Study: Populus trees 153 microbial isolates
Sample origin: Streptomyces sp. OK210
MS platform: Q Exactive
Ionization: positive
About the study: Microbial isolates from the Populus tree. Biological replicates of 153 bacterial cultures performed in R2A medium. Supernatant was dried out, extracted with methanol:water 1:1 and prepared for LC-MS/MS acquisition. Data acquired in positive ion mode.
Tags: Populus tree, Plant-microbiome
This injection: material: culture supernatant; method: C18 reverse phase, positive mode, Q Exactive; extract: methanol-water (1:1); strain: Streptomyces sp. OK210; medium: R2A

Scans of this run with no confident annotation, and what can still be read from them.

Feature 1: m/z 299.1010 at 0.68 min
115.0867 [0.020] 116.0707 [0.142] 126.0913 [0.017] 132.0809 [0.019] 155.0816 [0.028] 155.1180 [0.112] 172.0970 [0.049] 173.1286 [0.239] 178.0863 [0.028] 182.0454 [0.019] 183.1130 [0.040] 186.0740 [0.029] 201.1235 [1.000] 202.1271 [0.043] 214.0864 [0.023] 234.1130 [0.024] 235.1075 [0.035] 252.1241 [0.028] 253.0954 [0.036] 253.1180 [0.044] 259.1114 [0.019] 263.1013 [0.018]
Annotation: Likely formula C11H20N2O5 ([M+K]+, ion C11H20KN2O5+). Likely class: Carboxylic acids and derivatives. Another ion of the same compound would help confirm this. (p = 0.87).
Assigned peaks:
- m/z 116.0707 C5H10NO2+
- m/z 155.1180 C8H15N2O+
- m/z 172.0970 C8H14NO3+
- m/z 173.1286 C8H17N2O2+
- m/z 183.1130 C9H15N2O2+
- m/z 201.1235 C9H17N2O3+

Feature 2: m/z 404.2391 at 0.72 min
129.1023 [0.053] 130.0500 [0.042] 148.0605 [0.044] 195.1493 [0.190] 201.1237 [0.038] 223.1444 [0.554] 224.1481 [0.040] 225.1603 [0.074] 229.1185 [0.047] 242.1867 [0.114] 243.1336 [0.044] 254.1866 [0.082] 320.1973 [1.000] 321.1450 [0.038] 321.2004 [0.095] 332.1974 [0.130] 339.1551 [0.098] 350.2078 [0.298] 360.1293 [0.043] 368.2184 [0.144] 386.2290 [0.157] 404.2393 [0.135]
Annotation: Likely formula C18H33N3O7 ([M+H]+, ion C18H34N3O7+). (p = 0.81).
Assigned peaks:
- m/z 129.1023 C6H13N2O+
- m/z 130.0500 C5H8NO3+
- m/z 148.0605 C5H10NO4+
- m/z 195.1493 C11H19N2O+
- m/z 223.1444 C12H19N2O2+
- m/z 225.1603 C12H21N2O2+
- m/z 229.1185 C10H17N2O4+
- m/z 242.1867 C12H24N3O2+
- m/z 243.1336 C11H19N2O4+
- m/z 254.1866 C13H24N3O2+
- m/z 320.1973 C17H26N3O3+
- m/z 332.1974 C18H26N3O3+
- m/z 350.2078 C18H28N3O4+
- m/z 368.2184 C18H30N3O5+
- m/z 386.2290 C18H32N3O6+
- m/z 404.2393 precursor

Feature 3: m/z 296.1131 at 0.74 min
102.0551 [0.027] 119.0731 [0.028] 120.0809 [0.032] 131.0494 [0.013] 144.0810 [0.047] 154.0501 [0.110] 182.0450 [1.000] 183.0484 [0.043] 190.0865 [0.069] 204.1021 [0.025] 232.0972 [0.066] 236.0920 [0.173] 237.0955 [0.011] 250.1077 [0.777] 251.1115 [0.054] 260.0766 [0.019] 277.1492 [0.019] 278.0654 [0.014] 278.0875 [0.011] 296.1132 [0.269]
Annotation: [M+H]+ of C14H17NO6; best candidate, uncertain: 2-[[(1R)-1-carboxy-2-phenylethyl]amino]pentanedioic acid, O=C(O)CCC(NC(Cc1ccccc1)C(=O)O)C(=O)O. Likely class: Carboxylic acids and derivatives. (p = 0.56).
Structure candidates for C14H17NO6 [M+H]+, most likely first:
- 2-[[(1R)-1-carboxy-2-phenylethyl]amino]pentanedioic acid, O=C(O)CCC(NC(Cc1ccccc1)C(=O)O)C(=O)O, p=0.56
- 2-[(1-carboxy-3-phenylpropyl)amino]butanedioic acid, O=C(O)CC(NC(CCc1ccccc1)C(=O)O)C(=O)O, p=0.04
- none of these, p=0.40
Assigned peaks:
- m/z 144.0810 C10H10N+
- m/z 154.0501 C7H8NO3+
- m/z 182.0450 C8H8NO4+
- m/z 190.0865 C11H12NO2+
- m/z 232.0972 C13H14NO3+
- m/z 236.0920 C12H14NO4+
- m/z 250.1077 C13H16NO4+
- m/z 296.1132 precursor

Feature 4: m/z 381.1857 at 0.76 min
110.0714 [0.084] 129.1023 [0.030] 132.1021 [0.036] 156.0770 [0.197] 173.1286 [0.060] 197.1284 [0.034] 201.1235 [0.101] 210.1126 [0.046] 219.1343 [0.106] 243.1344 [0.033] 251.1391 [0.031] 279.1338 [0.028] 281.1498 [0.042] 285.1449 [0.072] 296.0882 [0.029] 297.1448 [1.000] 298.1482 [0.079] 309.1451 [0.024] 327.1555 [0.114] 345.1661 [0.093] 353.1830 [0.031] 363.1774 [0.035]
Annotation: Likely formula C15H28N2O9 ([M+H]+, ion C15H29N2O9+). (p = 0.86).
Assigned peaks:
- m/z 173.1286 C8H17N2O2+
- m/z 201.1235 C9H17N2O3+
- m/z 219.1343 C9H19N2O4+
- m/z 281.1498 C14H21N2O4+
- m/z 285.1449 C13H21N2O5+
- m/z 297.1448 C14H21N2O5+
- m/z 327.1555 C15H23N2O6+
- m/z 345.1661 C15H25N2O7+

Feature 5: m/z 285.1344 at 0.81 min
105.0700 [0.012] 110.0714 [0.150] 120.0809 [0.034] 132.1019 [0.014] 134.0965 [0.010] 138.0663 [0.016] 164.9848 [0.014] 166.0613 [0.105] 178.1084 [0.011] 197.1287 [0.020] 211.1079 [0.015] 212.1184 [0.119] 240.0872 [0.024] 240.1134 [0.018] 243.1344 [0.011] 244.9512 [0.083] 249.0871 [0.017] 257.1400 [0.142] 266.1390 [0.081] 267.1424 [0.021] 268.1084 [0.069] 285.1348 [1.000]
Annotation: [M+H]+ of C15H16N4O2; a weak lead is CYCLO(-HIS-PHE), O=C1NC(Cc2cnc[nH]2)C(=O)NC1Cc1ccccc1 or something close to it. Likely class: Carboxylic acids and derivatives. (p = 0.62).
Structure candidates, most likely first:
- CYCLO(-HIS-PHE), O=C1NC(Cc2cnc[nH]2)C(=O)NC1Cc1ccccc1 as [M+H]+, p=0.62
- Phe-his, NC(Cc1ccccc1)C(=O)NC(Cc1cnc[nH]1)C(=O)O as [M+H-H2O]+, p=0.07
- none of these, p=0.31
Assigned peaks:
- m/z 105.0700 C8H9+
- m/z 110.0714 C5H8N3+
- m/z 134.0965 C9H12N+
- m/z 138.0663 C6H8N3O+
- m/z 166.0613 C7H8N3O2+
- m/z 212.1184 C13H14N3+
- m/z 240.1134 C14H14N3O+
- m/z 257.1400 C14H17N4O+
- m/z 268.1084 C15H14N3O2+
- m/z 285.1348 precursor

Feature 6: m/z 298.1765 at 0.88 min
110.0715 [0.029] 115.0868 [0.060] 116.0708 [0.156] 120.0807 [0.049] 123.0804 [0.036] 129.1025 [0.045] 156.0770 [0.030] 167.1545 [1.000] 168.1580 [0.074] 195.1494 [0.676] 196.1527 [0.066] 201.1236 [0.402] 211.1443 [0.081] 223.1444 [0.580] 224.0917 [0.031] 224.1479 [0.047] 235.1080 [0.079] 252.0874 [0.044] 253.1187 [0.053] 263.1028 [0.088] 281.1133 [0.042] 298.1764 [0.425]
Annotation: Ion formula probably C14H24N3O4+. (p = 0.52).
Assigned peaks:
- m/z 115.0868 C5H11N2O+
- m/z 116.0708 C5H10NO2+
- m/z 129.1025 C6H13N2O+
- m/z 167.1545 C10H19N2+
- m/z 195.1494 C11H19N2O+
- m/z 201.1236 C9H17N2O3+
- m/z 211.1443 C11H19N2O2+
- m/z 223.1444 C12H19N2O2+
- m/z 235.1080 C12H15N2O3+
- m/z 253.1187 C12H17N2O4+
- m/z 298.1764 precursor

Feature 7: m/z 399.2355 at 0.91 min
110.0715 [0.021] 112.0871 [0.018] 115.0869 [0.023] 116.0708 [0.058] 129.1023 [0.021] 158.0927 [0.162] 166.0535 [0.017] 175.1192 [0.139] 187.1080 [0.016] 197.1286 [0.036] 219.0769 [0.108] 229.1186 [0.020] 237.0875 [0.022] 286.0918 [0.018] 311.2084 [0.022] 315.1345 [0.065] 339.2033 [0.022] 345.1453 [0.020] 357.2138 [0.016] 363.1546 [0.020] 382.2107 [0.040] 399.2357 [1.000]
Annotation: [M+H]+ of C17H30N6O5; a weak lead is CC(C)CC(NC(=O)C1CCC(=O)N1)C(=O)NC(CCCN=C(N)N)C(=O)O or something close to it. (p = 0.51).
Structure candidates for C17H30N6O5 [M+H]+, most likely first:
- CC(C)CC(NC(=O)C1CCC(=O)N1)C(=O)NC(CCCN=C(N)N)C(=O)O, p=0.14
- none of these, p=0.86
Assigned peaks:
- m/z 110.0715 C5H8N3+
- m/z 112.0871 C5H10N3+
- m/z 115.0869 C5H11N2O+
- m/z 116.0708 C5H10NO2+
- m/z 129.1023 C6H13N2O+
- m/z 158.0927 C6H12N3O2+
- m/z 166.0535 C11H6N2+•
- m/z 175.1192 C6H15N4O2+
- m/z 187.1080 C8H15N2O3+
- m/z 197.1286 C10H17N2O2+
- m/z 219.0769 C11H11N2O3+
- m/z 229.1186 C10H17N2O4+
- m/z 237.0875 C11H13N2O4+
- m/z 311.2084 C15H27N4O3+
- m/z 339.2033 C16H27N4O4+
- m/z 357.2138 C16H29N4O5+
- m/z 399.2357 precursor

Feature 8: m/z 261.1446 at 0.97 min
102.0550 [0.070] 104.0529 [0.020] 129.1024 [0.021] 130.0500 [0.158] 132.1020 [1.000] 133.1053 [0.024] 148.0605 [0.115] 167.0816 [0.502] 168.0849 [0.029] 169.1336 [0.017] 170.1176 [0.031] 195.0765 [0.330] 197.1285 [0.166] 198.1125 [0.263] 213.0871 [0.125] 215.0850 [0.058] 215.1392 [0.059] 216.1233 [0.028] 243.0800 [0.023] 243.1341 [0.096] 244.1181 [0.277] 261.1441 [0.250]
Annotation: Likely gamma-Glutamylleucine, CC(C)CC(NC(=O)CCC(N)C(=O)O)C(=O)O or a close isomer (C11H20N2O5, [M+H]+). Likely class: Carboxylic acids and derivatives. (p = 0.70).
Structure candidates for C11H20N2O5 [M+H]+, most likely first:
- gamma-Glutamylleucine, CC(C)CC(NC(=O)CCC(N)C(=O)O)C(=O)O, p=0.14
- gamma-Glu-Ile, CCC(C)C(NC(=O)CCC(N)C(=O)O)C(=O)O, p=0.09
- none of these, p=0.77
Assigned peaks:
- m/z 102.0550 C4H8NO2+
- m/z 130.0500 C5H8NO3+
- m/z 132.1020 C6H14NO2+
- m/z 148.0605 C5H10NO4+
- m/z 167.0816 C8H11N2O2+
- m/z 195.0765 C9H11N2O3+
- m/z 197.1285 C10H17N2O2+
- m/z 198.1125 C10H16NO3+
- m/z 213.0871 C9H13N2O4+
- m/z 215.1392 C10H19N2O3+
- m/z 243.1341 C11H19N2O4+
- m/z 244.1181 C11H18NO5+
- m/z 261.1441 precursor

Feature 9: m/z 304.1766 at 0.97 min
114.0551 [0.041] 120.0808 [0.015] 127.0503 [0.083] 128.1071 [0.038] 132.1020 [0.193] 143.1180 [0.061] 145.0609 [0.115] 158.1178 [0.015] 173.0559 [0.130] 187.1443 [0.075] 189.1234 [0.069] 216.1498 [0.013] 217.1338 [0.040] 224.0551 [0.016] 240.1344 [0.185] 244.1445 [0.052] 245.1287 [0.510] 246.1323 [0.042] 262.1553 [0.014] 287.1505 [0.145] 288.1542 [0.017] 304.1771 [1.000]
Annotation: [M+H]+ of C15H21N5O2; a weak lead is N=C(N)NCCCC1NC(=O)C(Cc2ccccc2)NC1=O or something close to it. Likely class: Carboxylic acids and derivatives. (p = 0.61).
Structure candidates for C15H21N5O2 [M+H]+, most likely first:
- N=C(N)NCCCC1NC(=O)C(Cc2ccccc2)NC1=O, p=0.61
- none of these, p=0.39
Assigned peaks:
- m/z 114.0551 C5H8NO2+
- m/z 127.0503 C5H7N2O2+
- m/z 128.1071 C7H14NO+
- m/z 132.1020 C6H14NO2+
- m/z 143.1180 C7H15N2O+
- m/z 187.1443 C9H19N2O2+
- m/z 217.1338 C13H17N2O+
- m/z 244.1445 C14H18N3O+
- m/z 245.1287 C14H17N2O2+
- m/z 287.1505 C15H19N4O2+
- m/z 304.1771 precursor

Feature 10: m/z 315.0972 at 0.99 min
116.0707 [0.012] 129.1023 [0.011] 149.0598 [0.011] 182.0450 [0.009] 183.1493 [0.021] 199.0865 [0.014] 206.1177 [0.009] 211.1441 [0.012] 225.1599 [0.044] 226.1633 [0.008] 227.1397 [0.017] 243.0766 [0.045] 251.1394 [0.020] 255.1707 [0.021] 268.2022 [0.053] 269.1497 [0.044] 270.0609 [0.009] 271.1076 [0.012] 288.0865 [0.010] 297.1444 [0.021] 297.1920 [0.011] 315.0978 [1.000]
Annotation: Mass differences fit HCN to 288.0865, CO2 to 271.1076. Small ions: 129.1023 C6H13N2O+, 116.0707 C5H10NO2+. Formula: undetermined. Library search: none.

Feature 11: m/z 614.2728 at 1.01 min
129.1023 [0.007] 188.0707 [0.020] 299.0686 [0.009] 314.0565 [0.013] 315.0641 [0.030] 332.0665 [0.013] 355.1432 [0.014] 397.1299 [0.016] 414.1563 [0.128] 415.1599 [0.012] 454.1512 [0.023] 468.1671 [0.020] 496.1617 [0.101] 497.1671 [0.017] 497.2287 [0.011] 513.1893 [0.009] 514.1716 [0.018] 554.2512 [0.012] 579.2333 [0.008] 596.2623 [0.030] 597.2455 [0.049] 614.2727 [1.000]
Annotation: Mass differences fit NH3 to 597.2455, H2O to 596.2623. Small ions: 129.1023 C6H13N2O+. Candidate ion formulas, none certain: C31H40N3O10+ (score 0.14, explains 100%). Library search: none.

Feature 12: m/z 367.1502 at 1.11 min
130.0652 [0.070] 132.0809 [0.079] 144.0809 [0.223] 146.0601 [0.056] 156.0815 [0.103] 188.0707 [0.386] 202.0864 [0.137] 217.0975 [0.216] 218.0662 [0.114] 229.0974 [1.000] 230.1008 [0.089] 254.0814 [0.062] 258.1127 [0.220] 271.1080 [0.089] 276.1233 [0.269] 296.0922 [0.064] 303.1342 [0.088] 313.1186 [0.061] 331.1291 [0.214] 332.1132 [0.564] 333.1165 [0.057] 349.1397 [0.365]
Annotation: Likely 1-beta-D-Glucopyranosyl-L-tryptophan, NC(Cc1cn(C2OC(CO)C(O)C(O)C2O)c2ccccc12)C(=O)O or a close isomer (C17H22N2O7, [M+H]+). (p = 0.84).
Structure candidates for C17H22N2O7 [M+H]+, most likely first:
- Tryptophan 2-C-mannoside, NC(Cc1c(C2OC(CO)C(O)C(O)C2O)[nH]c2ccccc12)C(=O)O, p=0.30
- 1-beta-D-Glucopyranosyl-L-tryptophan, NC(Cc1cn(C2OC(CO)C(O)C(O)C2O)c2ccccc12)C(=O)O, p=0.22
- O=C(O)C1Cc2c([nH]c3ccccc23)C(C(O)C(O)C(O)C(O)CO)N1, p=0.03
- none of these, p=0.45
Assigned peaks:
- m/z 130.0652 C9H8N+
- m/z 132.0809 C9H10N+
- m/z 144.0809 C10H10N+
- m/z 146.0601 C9H8NO+
- m/z 156.0815 C11H10N+
- m/z 188.0707 C11H10NO2+
- m/z 202.0864 C12H12NO2+
- m/z 217.0975 C12H13N2O2+
- m/z 218.0662 C8H12NO6+
- m/z 229.0974 C13H13N2O2+
- m/z 254.0814 C15H12NO3+
- m/z 258.1127 C15H16NO3+
- m/z 271.1080 C15H15N2O3+
- m/z 276.1233 C15H18NO4+
- m/z 296.0922 C17H14NO4+
- m/z 303.1342 C16H19N2O4+
- m/z 313.1186 C17H17N2O4+
- m/z 331.1291 C17H19N2O5+
- m/z 332.1132 C17H18NO6+
- m/z 349.1397 C17H21N2O6+

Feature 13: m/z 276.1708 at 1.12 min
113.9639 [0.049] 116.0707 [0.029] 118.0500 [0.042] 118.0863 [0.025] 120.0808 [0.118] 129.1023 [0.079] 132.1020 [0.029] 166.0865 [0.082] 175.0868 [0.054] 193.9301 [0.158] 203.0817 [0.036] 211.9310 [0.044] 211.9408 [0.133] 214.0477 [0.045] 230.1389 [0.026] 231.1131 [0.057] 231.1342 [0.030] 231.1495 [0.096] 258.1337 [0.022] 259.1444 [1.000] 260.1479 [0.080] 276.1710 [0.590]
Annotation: Ion formula probably C15H22N3O2+. (p = 0.61).
Structure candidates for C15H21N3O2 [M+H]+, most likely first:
- 3-(4-aminobutyl)-6-benzylpiperazine-2,5-dione, NCCCCC1NC(=O)C(Cc2ccccc2)NC1=O, p=0.28
- none of these, p=0.72
Assigned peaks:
- m/z 129.1023 C6H13N2O+
- m/z 166.0865 C9H12NO2+
- m/z 175.0868 C10H11N2O+
- m/z 231.1131 C13H15N2O2+
- m/z 231.1495 C14H19N2O+
- m/z 259.1444 C15H19N2O2+
- m/z 276.1710 precursor

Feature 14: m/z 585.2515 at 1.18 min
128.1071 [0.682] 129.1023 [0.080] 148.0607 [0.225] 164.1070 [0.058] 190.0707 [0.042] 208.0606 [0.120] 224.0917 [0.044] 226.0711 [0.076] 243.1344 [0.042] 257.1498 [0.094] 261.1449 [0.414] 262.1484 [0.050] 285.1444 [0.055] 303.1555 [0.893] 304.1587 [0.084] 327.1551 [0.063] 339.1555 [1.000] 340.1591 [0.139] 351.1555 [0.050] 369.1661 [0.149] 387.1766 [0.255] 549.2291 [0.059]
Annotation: Ion formula probably C23H41N2O15+. A better scan would help confirm this. (p = 0.70).
Assigned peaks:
- m/z 128.1071 C7H14NO+
- m/z 129.1023 C6H13N2O+
- m/z 148.0607 C5H10NO4+
- m/z 164.1070 C10H14NO+
- m/z 190.0707 C7H12NO5+
- m/z 208.0606 C10H10NO4+
- m/z 224.0917 C11H14NO4+
- m/z 226.0711 C10H12NO5+
- m/z 243.1344 C11H19N2O4+
- m/z 257.1498 C12H21N2O4+
- m/z 261.1449 C11H21N2O5+
- m/z 285.1444 C13H21N2O5+
- m/z 303.1555 C13H23N2O6+
- m/z 327.1551 C15H23N2O6+
- m/z 387.1766 C17H27N2O8+
- m/z 549.2291 C23H37N2O13+

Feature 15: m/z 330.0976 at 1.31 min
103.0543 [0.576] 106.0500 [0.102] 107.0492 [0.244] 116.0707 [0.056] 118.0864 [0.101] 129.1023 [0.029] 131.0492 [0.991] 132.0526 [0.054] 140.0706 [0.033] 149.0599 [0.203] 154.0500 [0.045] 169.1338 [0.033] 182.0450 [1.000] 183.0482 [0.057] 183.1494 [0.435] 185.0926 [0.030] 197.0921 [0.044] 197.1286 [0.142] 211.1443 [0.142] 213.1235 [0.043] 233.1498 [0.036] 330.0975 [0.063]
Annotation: Ion formula probably C17H16NO6+. (p = 0.70).
Assigned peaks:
- m/z 103.0543 C8H7+
- m/z 106.0500 C3H8NO3+
- m/z 107.0492 C7H7O+
- m/z 116.0707 C5H10NO2+
- m/z 131.0492 C9H7O+
- m/z 149.0599 C9H9O2+
- m/z 154.0500 C7H8NO3+
- m/z 182.0450 C8H8NO4+
- m/z 330.0975 precursor

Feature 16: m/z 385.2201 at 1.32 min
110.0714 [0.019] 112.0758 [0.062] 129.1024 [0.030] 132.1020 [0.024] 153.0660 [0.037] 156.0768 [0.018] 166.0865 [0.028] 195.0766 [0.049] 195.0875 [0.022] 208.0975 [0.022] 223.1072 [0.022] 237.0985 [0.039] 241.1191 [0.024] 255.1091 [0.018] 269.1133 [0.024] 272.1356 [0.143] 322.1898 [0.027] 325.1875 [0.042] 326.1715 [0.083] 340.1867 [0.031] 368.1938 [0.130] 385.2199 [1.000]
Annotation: Mass differences fit NH3 to 368.1938. Candidate ion formulas, none certain: C16H29N6O5+ (score 0.55, explains 96%). Top candidate: [M+H]+ of C16H28N6O5. Assuming C16H29N6O5+: peaks explained: 368.1938 C16H26N5O5+, 326.1715 C15H24N3O5+, 325.1875 C15H25N4O4+, 272.1356 C10H18N5O4+, 269.1133 C12H17N2O5+, 255.1091 C10H15N4O4+, 241.1191 C11H17N2O4+, 237.0985 C10H13N4O3+, 223.1072 C11H15N2O3+, 208.0975 C11H14NO3+, 195.0875 C8H11N4O2+, 195.0766 C9H11N2O3+, 166.0865 C9H12NO2+, 156.0768 C6H10N3O2+, 153.0660 C7H9N2O2+, 132.1020 C6H14NO2+, 129.1024 C6H13N2O+, 112.0758 C6H10NO+, 110.0714 C5H8N3+. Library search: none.

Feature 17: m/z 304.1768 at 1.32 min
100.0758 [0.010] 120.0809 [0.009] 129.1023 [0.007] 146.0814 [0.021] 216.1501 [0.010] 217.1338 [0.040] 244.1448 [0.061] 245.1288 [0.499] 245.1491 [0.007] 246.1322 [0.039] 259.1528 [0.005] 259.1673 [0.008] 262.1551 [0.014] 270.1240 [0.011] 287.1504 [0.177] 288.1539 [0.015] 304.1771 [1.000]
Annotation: [M+H]+ of C15H21N5O2; a weak lead is N=C(N)NCCCC1NC(=O)C(Cc2ccccc2)NC1=O or something close to it. Likely class: Carboxylic acids and derivatives. (p = 0.66).
Structure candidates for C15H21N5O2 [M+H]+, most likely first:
- N=C(N)NCCCC1NC(=O)C(Cc2ccccc2)NC1=O, p=0.66
- none of these, p=0.34
Assigned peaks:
- m/z 217.1338 C13H17N2O+
- m/z 244.1448 C14H18N3O+
- m/z 245.1288 C14H17N2O2+
- m/z 287.1504 C15H19N4O2+
- m/z 304.1771 precursor

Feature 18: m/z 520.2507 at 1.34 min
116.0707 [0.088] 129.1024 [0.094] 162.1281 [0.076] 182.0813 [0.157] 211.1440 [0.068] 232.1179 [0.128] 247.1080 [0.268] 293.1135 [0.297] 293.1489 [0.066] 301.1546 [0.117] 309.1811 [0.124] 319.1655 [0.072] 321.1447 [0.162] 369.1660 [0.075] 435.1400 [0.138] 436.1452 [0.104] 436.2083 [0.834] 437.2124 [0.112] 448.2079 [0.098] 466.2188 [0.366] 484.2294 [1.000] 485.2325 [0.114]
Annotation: Mass differences fit 2 H2O to 484.2294, 3 H2O to 466.2188. Small ions: 162.1281 C11H16N+, 129.1024 C6H13N2O+, 116.0707 C5H10NO2+. Formula: undetermined. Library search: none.

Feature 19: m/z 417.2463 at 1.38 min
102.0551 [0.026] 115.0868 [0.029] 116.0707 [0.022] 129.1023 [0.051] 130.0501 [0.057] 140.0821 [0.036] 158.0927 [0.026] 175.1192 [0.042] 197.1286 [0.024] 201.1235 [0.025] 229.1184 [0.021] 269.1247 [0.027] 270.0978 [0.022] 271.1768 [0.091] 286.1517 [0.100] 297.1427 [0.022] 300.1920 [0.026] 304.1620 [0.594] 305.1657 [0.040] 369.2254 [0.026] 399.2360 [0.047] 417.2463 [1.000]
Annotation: Ion formula probably C17H33N6O6+. (p = 0.76).
Assigned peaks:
- m/z 102.0551 C4H8NO2+
- m/z 115.0868 C5H11N2O+
- m/z 129.1023 C6H13N2O+
- m/z 130.0501 C5H8NO3+
- m/z 140.0821 C6H10N3O+
- m/z 158.0927 C6H12N3O2+
- m/z 175.1192 C6H15N4O2+
- m/z 197.1286 C10H17N2O2+
- m/z 201.1235 C9H17N2O3+
- m/z 269.1247 C11H17N4O4+
- m/z 271.1768 C12H23N4O3+
- m/z 286.1517 C11H20N5O4+
- m/z 300.1920 C14H26N3O4+
- m/z 304.1620 C11H22N5O5+
- m/z 369.2254 C16H29N6O4+
- m/z 399.2360 C17H31N6O5+
- m/z 417.2463 precursor

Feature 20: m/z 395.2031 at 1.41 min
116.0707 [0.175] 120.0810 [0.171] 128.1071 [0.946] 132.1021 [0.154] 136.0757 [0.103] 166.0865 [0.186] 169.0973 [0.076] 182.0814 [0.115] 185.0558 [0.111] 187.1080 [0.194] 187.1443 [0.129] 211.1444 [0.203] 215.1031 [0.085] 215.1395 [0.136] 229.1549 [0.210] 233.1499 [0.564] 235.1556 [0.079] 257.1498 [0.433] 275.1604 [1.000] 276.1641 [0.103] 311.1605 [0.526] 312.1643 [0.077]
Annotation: Ion formula probably C16H31N2O9+. Another ion of the same compound would help confirm this. (p = 0.71).
Assigned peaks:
- m/z 116.0707 C5H10NO2+
- m/z 128.1071 C7H14NO+
- m/z 132.1021 C6H14NO2+
- m/z 136.0757 C8H10NO+
- m/z 166.0865 C9H12NO2+
- m/z 169.0973 C8H13N2O2+
- m/z 182.0814 C9H12NO3+
- m/z 185.0558 C7H9N2O4+
- m/z 187.1080 C8H15N2O3+
- m/z 187.1443 C9H19N2O2+
- m/z 211.1444 C11H19N2O2+
- m/z 215.1031 C9H15N2O4+
- m/z 215.1395 C10H19N2O3+
- m/z 229.1549 C11H21N2O3+
- m/z 233.1499 C10H21N2O4+
- m/z 257.1498 C12H21N2O4+
- m/z 275.1604 C12H23N2O5+
- m/z 311.1605 C15H23N2O5+

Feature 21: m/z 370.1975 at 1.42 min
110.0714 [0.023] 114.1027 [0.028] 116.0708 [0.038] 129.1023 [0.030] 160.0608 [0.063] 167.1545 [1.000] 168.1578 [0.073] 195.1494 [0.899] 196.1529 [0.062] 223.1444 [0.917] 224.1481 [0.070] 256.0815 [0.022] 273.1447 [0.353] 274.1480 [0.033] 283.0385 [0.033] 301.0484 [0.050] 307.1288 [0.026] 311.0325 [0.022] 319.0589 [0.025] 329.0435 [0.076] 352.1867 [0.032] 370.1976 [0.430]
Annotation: Likely formula C17H27N3O6 ([M+H]+, ion C17H28N3O6+). (p = 0.89).
Assigned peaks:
- m/z 160.0608 C6H10NO4+
- m/z 167.1545 C10H19N2+
- m/z 195.1494 C11H19N2O+
- m/z 223.1444 C12H19N2O2+
- m/z 273.1447 C12H21N2O5+
- m/z 370.1976 precursor

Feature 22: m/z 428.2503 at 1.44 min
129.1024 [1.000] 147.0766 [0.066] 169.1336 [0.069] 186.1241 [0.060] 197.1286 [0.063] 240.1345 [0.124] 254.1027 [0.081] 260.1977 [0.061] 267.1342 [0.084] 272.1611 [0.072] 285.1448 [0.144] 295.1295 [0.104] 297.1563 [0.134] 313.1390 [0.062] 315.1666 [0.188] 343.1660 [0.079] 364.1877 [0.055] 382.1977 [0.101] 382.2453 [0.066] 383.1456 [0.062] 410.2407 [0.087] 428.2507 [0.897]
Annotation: Likely formula C19H33N5O6 ([M+H]+, ion C19H34N5O6+). (p = 0.85).
Assigned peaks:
- m/z 129.1024 C6H13N2O+
- m/z 147.0766 C5H11N2O3+
- m/z 169.1336 C9H17N2O+
- m/z 186.1241 C8H16N3O2+
- m/z 197.1286 C10H17N2O2+
- m/z 240.1345 C11H18N3O3+
- m/z 254.1027 C12H16NO5+
- m/z 260.1977 C12H26N3O3+
- m/z 267.1342 C13H19N2O4+
- m/z 272.1611 C12H22N3O4+
- m/z 285.1448 C13H21N2O5+
- m/z 295.1295 C14H19N2O5+
- m/z 297.1563 C13H21N4O4+
- m/z 313.1390 C14H21N2O6+
- m/z 315.1666 C13H23N4O5+
- m/z 364.1877 C18H26N3O5+
- m/z 382.1977 C18H28N3O6+
- m/z 382.2453 C18H32N5O4+
- m/z 410.2407 C19H32N5O5+
- m/z 428.2507 precursor
